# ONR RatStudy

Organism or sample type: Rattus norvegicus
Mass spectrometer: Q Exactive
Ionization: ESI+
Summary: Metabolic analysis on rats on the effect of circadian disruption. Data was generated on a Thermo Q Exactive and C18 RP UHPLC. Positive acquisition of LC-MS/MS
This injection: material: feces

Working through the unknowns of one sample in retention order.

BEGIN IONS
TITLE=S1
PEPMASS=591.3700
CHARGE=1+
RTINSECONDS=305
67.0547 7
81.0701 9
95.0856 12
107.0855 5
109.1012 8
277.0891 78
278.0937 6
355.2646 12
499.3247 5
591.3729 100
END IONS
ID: Tentatively CCCCCCCCCC(=O)OCCOCCOCCOCCOCCOCCOCCOCCOCCO (C28H56O11, [M+Na]+). Another ion of the same compound would help confirm this.
Peak formulas, by exact mass: 67.0547 C5H7+; 81.0701 C6H9+; 95.0856 C7H11+; 107.0855 C8H11+; 109.1012 C8H13+; 277.0891 C9H18NaO8+; 591.3729 C28H56NaO11+ precursor

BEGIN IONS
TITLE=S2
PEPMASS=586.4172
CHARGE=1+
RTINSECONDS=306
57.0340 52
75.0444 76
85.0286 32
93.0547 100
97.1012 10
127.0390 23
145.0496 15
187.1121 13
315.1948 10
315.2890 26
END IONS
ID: Ion C28H60NO11+, likely [M+NH4]+ of C28H56O11; structure open.
Peak formulas, by exact mass: 57.0340 C3H5O+; 75.0444 C3H7O2+; 85.0286 C4H5O2+; 93.0547 C3H9O3+; 97.1012 C7H13+; 127.0390 C6H7O3+; 145.0496 C6H9O4+; 187.1121 C13H15O+; 315.1948 C20H27O3+; 315.2890 C19H39O3+

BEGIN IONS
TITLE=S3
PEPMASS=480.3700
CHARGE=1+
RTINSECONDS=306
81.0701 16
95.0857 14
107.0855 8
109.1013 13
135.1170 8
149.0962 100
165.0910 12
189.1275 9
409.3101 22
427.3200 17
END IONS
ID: Ion C28H50NO5+, likely [M+NH4]+ of C28H46O5; structure open. This scan alone may not settle the call.
Peak formulas, by exact mass: 81.0701 C6H9+; 95.0857 C7H11+; 107.0855 C8H11+; 109.1013 C8H13+; 135.1170 C10H15+; 149.0962 C10H13O+; 165.0910 C10H13O2+; 189.1275 C13H17O+; 409.3101 C28H41O2+ (loss of H9NO3); 427.3200 C28H43O3+ (loss of 2 H2O + NH3)

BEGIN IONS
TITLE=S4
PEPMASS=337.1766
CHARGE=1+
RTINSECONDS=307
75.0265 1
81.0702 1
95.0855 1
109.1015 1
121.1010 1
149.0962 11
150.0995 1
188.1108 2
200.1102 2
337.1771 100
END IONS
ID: Ion C20H26NaO3+, likely [M+Na]+ of C20H26O3; structure open. This scan alone may not settle the call.
Peak formulas, by exact mass: 81.0702 C6H9+; 95.0855 C7H11+; 109.1015 C8H13+; 121.1010 C9H13+; 149.0962 C10H13O+; 337.1771 C20H26NaO3+ precursor

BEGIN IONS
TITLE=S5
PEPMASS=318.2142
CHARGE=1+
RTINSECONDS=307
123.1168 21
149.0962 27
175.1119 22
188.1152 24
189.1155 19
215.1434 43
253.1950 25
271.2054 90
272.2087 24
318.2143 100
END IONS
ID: Low-mass fragments fit 123.1168 C9H15+.

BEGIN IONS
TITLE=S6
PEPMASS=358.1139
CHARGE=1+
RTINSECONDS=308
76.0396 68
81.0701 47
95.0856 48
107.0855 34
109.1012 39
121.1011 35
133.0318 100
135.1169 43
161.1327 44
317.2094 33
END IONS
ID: Low-mass fragments fit 135.1169 C10H15+, 121.1011 C9H13+, 109.1012 C8H13+, 107.0855 C8H11+, 95.0856 C7H11+, 81.0701 C6H9+, 76.0396 C2H6NO2+. Tentative formulas, best first: C16H24NO4S2+ (91% of fragment height).

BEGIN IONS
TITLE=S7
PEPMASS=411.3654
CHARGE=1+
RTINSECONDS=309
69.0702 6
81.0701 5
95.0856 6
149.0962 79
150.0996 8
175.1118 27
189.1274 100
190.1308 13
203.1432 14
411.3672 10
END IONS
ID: [M+H]+ of C29H46O; a weak lead is CC(C)=CCCC(C)CCCC(C)=CCCC1(C)CCc2cc(C)c(C)c(C)c2O1 or something close to it.
Peak formulas, by exact mass: 69.0702 C5H9+; 81.0701 C6H9+; 95.0856 C7H11+; 149.0962 C10H13O+; 175.1118 C12H15O+; 189.1274 C13H17O+; 203.1432 C14H19O+; 411.3672 C29H47O+ precursor
Ranked candidates: CC(C)=CCCC(C)CCCC(C)=CCCC1(C)CCc2cc(C)c(C)c(C)c2O1 as [M+H]+, p=0.09; CC(C)=CCCC(C)CCCC(C)CCCC1(C)CCc2c(C)c(O)c(C)c(C)c2O1 as [M+H-H2O]+, p=0.06; CC(C)=CCCC(C)CCCC(C)=CCCC1(C)CCc2c(C)cc(C)c(C)c2O1 as [M+H]+ (in silico), p=0.03; not listed, p=0.82

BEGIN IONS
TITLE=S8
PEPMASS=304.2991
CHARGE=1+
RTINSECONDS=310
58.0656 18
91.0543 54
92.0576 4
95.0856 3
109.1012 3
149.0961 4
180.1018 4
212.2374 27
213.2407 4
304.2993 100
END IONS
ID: [M]+ of C21H38N; a weak lead is Benzododecinium, CCCCCCCCCCCC[N+](C)(C)Cc1ccccc1 or something close to it. Class: Benzene and substituted derivatives.
Peak formulas, by exact mass: 58.0656 C3H8N+; 91.0543 C7H7+; 95.0856 C7H11+; 109.1012 C8H13+; 212.2374 C14H30N+ (loss of C7H8); 304.2993 C21H38N+ precursor
Ranked candidates for C21H38N [M]+: Benzododecinium, CCCCCCCCCCCC[N+](C)(C)Cc1ccccc1, p=0.64; not listed, p=0.36

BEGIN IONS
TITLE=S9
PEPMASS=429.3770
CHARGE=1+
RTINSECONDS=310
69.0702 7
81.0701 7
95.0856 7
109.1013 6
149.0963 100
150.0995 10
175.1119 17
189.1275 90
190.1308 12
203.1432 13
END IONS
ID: Low-mass fragments fit 109.1013 C8H13+, 95.0856 C7H11+, 81.0701 C6H9+, 69.0702 C5H9+.

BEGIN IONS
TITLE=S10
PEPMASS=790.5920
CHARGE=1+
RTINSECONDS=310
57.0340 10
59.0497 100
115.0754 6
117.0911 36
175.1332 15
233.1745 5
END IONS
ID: Likely CC(O)COC(C)COC(C)COC(C)COC(C)COC(C)COC(C)COC(C)COC(C)COC(C)COC(C)COC(C)COC(C)CO (C39H80O14, [M+NH4]+). Class: Organooxygen compounds.
Peak formulas, by exact mass: 57.0340 C3H5O+; 59.0497 C3H7O+; 115.0754 C6H11O2+; 117.0911 C6H13O2+; 175.1332 C9H19O3+; 233.1745 C12H25O4+
Ranked candidates for C39H80O14 [M+NH4]+: CC(O)COC(C)COC(C)COC(C)COC(C)COC(C)COC(C)COC(C)COC(C)COC(C)COC(C)COC(C)COC(C)CO, p=0.77; not listed, p=0.23

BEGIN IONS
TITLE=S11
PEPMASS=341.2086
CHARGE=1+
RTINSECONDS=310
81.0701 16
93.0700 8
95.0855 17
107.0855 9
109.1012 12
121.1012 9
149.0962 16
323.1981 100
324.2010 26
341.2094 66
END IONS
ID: Ion C20H30NaO3+, likely [M+Na]+ of C20H30O3; structure open. This scan alone may not settle the call.
Peak formulas, by exact mass: 81.0701 C6H9+; 93.0700 C7H9+; 95.0855 C7H11+; 107.0855 C8H11+; 109.1012 C8H13+; 121.1012 C9H13+; 149.0962 C10H13O+; 323.1981 C20H28NaO2+ (loss of H2O); 341.2094 C20H30NaO3+ precursor
Ranked candidates for C20H30O3 [M+Na]+: 12-Hydroxyabietic acid, CC(C)C1=CC2=CCC3C(C)(C(=O)O)CCCC3(C)C2CC1O, p=0.05; (Ent-7alpha)-7-Hydroxy-8(14),15-pimaradien-19-oic acid, C=CC1(C)C=C2C(O)CC3C(C)(C(=O)O)CCCC3(C)C2CC1, p=0.05; not listed, p=0.90

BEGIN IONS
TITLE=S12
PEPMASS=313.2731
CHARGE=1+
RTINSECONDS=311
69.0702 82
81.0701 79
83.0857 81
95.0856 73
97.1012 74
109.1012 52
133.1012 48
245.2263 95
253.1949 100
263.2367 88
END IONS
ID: The ion is C19H37O3+.
Peak formulas, by exact mass: 69.0702 C5H9+; 81.0701 C6H9+; 83.0857 C6H11+; 95.0856 C7H11+; 97.1012 C7H13+; 109.1012 C8H13+; 133.1012 C10H13+; 245.2263 C18H29+ (loss of CH8O3); 263.2367 C18H31O+ (loss of CH6O2)

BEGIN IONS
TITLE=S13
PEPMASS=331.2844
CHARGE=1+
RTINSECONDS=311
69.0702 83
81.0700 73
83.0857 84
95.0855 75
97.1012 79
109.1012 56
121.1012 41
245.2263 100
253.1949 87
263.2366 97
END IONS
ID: [M+H]+ of C19H38O4; a weak lead is methyl 9,13-dihydroxyoctadecanoate, CCCCCC(O)CCCC(O)CCCCCCCC(=O)OC or something close to it.
Peak formulas, by exact mass: 69.0702 C5H9+; 81.0700 C6H9+; 83.0857 C6H11+; 95.0855 C7H11+; 97.1012 C7H13+; 109.1012 C8H13+; 121.1012 C9H13+; 245.2263 C18H29+ (loss of CH10O4); 263.2366 C18H31O+ (loss of CH8O3)

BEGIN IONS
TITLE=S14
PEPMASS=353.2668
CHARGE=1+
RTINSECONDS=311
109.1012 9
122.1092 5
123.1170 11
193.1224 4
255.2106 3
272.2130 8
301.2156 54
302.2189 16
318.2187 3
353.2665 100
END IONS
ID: Best ion formula, uncertain: C21H37O4+. This scan alone may not settle the call.
Peak formulas, by exact mass: 109.1012 C8H13+; 123.1170 C9H15+; 193.1224 C12H17O2+; 255.2106 C19H27+ (loss of C2H10O4); 272.2130 C19H28O+•; 301.2156 C20H29O2+ (loss of CH8O2); 353.2665 C21H37O4+ precursor

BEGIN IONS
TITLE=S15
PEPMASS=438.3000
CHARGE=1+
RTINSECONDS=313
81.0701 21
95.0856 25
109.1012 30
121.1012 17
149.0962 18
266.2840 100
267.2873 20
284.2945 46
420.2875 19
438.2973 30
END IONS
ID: Probably LPE O-16:1, C21H44NO6P, as [M+H]+.
Peak formulas, by exact mass: 81.0701 C6H9+; 95.0856 C7H11+; 109.1012 C8H13+; 121.1012 C9H13+; 149.0962 C10H13O+; 266.2840 C18H36N+; 284.2945 C18H38NO+; 420.2875 C21H43NO5P+ (loss of H2O); 438.2973 C21H45NO6P+ precursor

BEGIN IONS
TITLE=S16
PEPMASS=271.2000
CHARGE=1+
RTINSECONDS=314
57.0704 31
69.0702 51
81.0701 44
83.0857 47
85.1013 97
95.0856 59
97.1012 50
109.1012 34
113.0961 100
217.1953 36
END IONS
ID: Low-mass fragments fit 109.1012 C8H13+, 97.1012 C7H13+, 95.0856 C7H11+, 85.1013 C6H13+, 83.0857 C6H11+, 81.0701 C6H9+, 69.0702 C5H9+, 57.0704 C4H9+. Tentative formulas, best first: C14H27N2O3+ (91% of fragment height).

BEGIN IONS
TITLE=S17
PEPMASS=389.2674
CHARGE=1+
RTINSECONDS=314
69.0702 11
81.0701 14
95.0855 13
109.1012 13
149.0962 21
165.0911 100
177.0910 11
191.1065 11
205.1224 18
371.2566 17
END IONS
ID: Ion C24H37O4+, likely [M+H]+ of C24H36O4; structure open. Class: Prenol lipids.
Peak formulas, by exact mass: 69.0702 C5H9+; 81.0701 C6H9+; 95.0855 C7H11+; 109.1012 C8H13+; 149.0962 C10H13O+; 165.0911 C10H13O2+; 177.0910 C11H13O2+; 191.1065 C12H15O2+; 205.1224 C13H17O2+; 371.2566 C24H35O3+ (loss of H2O)
Ranked candidates for C24H36O4 [M+H]+: CC(=CCCC(C)CCCC1(C)CCc2c(C)c(O)c(C)c(C)c2O1)C(=O)O (in silico), p=0.15; not listed, p=0.85

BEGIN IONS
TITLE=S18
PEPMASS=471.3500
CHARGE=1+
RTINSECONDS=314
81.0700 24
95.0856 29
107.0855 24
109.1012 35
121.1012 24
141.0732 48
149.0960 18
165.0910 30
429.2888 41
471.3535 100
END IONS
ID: Low-mass fragments fit 121.1012 C9H13+, 109.1012 C8H13+, 107.0855 C8H11+, 95.0856 C7H11+, 81.0700 C6H9+.

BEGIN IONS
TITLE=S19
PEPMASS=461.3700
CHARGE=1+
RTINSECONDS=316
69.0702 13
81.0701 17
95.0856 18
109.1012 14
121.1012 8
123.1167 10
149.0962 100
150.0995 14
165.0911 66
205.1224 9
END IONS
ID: Low-mass fragments fit 123.1167 C9H15+, 121.1012 C9H13+, 109.1012 C8H13+, 95.0856 C7H11+, 81.0701 C6H9+, 69.0702 C5H9+.

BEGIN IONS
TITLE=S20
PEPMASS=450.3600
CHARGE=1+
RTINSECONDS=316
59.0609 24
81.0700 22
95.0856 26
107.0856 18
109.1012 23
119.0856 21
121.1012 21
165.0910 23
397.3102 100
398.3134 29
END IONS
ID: Ion C27H48NO4+, likely [M+NH4]+ of C27H44O4; structure open. Class: Steroids and steroid derivatives.
Peak formulas, by exact mass: 81.0700 C6H9+; 95.0856 C7H11+; 107.0856 C8H11+; 109.1012 C8H13+; 119.0856 C9H11+; 121.1012 C9H13+; 165.0910 C10H13O2+; 397.3102 C27H41O2+ (loss of 2 H2O + NH3)
Ranked candidates for C27H44O4 [M+NH4]+: 3beta,7alpha-Dihydroxy-5-cholestenoate, CC(CCCC(C)C1CCC2C3C(O)C=C4CC(O)CCC4(C)C3CCC12C)C(=O)O, p=0.17; CC(CCCC(C)C1CCC2C3=CCC4CC(O)CCC4(C)C3CC(O)C21C)C(=O)O (in silico), p=0.03; not listed, p=0.80

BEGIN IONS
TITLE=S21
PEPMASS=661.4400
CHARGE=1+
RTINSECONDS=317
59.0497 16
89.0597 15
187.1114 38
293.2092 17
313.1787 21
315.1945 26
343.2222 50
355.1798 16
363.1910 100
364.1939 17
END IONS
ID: Low-mass fragments fit 89.0597 C4H9O2+, 59.0497 C3H7O+.

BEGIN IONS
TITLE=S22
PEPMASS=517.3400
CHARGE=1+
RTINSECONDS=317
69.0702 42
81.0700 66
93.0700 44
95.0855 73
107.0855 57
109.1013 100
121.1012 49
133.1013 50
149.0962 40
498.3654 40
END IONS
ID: Low-mass fragments fit 133.1013 C10H13+, 121.1012 C9H13+, 109.1013 C8H13+, 107.0855 C8H11+, 95.0855 C7H11+, 93.0700 C7H9+, 81.0700 C6H9+, 69.0702 C5H9+.

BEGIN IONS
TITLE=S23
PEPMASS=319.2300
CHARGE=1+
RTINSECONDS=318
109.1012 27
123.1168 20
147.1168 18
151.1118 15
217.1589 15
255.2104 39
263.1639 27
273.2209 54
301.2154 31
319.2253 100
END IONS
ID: Low-mass fragments fit 109.1012 C8H13+.

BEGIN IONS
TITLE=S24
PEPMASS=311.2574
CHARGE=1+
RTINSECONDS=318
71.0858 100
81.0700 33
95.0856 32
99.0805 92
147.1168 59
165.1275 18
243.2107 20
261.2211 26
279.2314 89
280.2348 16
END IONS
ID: Tentatively the lipid FA 18:2;O methyl ester (C19H34O3, [M+H]+).
Peak formulas, by exact mass: 71.0858 C5H11+; 81.0700 C6H9+; 95.0856 C7H11+; 99.0805 C6H11O+; 147.1168 C11H15+; 165.1275 C11H17O+; 243.2107 C18H27+ (loss of CH8O3); 261.2211 C18H29O+ (loss of CH6O2); 279.2314 C18H31O2+ (loss of CH4O)

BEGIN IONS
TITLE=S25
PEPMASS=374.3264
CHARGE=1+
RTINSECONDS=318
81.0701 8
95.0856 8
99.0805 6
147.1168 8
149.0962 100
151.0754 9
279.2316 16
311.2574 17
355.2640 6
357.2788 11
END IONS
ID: Ion C21H44NO4+, likely [M+NH4]+ of C21H40O4; structure open. This scan alone may not settle the call.
Peak formulas, by exact mass: 81.0701 C6H9+; 95.0856 C7H11+; 99.0805 C6H11O+; 147.1168 C11H15+; 149.0962 C10H13O+; 151.0754 C9H11O2+; 279.2316 C18H31O2+ (loss of C3H13NO2); 311.2574 C19H35O3+ (loss of C2H9NO)

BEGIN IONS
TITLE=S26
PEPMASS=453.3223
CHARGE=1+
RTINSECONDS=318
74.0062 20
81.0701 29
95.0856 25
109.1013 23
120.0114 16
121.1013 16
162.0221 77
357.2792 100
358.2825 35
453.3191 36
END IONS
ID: Best ion formula, uncertain: C24H46NaO6+. This scan alone may not settle the call.
Peak formulas, by exact mass: 81.0701 C6H9+; 95.0856 C7H11+; 109.1013 C8H13+; 121.1013 C9H13+; 357.2792 C24H37O2+ (loss of H9NaO4); 453.3191 C24H46NaO6+ precursor

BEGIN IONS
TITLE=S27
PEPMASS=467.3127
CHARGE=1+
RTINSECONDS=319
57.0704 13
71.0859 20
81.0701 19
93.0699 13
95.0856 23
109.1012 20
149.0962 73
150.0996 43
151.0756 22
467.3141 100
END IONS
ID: Best ion formula, uncertain: C28H44NaO4+. Another ion of the same compound would help confirm this.
Peak formulas, by exact mass: 57.0704 C4H9+; 71.0859 C5H11+; 81.0701 C6H9+; 93.0699 C7H9+; 95.0856 C7H11+; 109.1012 C8H13+; 149.0962 C10H13O+; 151.0756 C9H11O2+; 467.3141 C28H44NaO4+ precursor

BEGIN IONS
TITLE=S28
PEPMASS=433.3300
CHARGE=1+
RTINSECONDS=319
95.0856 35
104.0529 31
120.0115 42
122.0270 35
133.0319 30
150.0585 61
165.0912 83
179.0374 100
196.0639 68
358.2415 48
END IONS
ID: The ion is C27H45O4+. This scan alone may not settle the call. Much of the strong signal is not assigned to this ion.

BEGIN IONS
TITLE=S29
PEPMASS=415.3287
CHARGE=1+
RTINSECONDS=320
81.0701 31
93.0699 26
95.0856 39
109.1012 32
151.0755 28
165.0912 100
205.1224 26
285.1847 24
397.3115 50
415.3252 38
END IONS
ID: Low-mass fragments fit 109.1012 C8H13+, 95.0856 C7H11+, 93.0699 C7H9+, 81.0701 C6H9+.

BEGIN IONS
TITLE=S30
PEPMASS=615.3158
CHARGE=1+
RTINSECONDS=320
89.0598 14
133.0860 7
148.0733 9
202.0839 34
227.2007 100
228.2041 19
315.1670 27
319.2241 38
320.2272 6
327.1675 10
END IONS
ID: Ion C33H44N4NaO6+, likely [M+Na]+ of C33H44N4O6; structure open.
Peak formulas, by exact mass: 148.0733 C7H11NNaO+; 202.0839 C10H13NNaO2+; 227.2007 C14H27O2+
Ranked candidates for C33H44N4O6 [M+Na]+: Urobilinogen, CCC1=C(C)C(Cc2[nH]c(Cc3[nH]c(CC4NC(=O)C(C)=C4CC)c(C)c3CCC(=O)O)c(CCC(=O)O)c2C)NC1=O, p=0.30; not listed, p=0.70
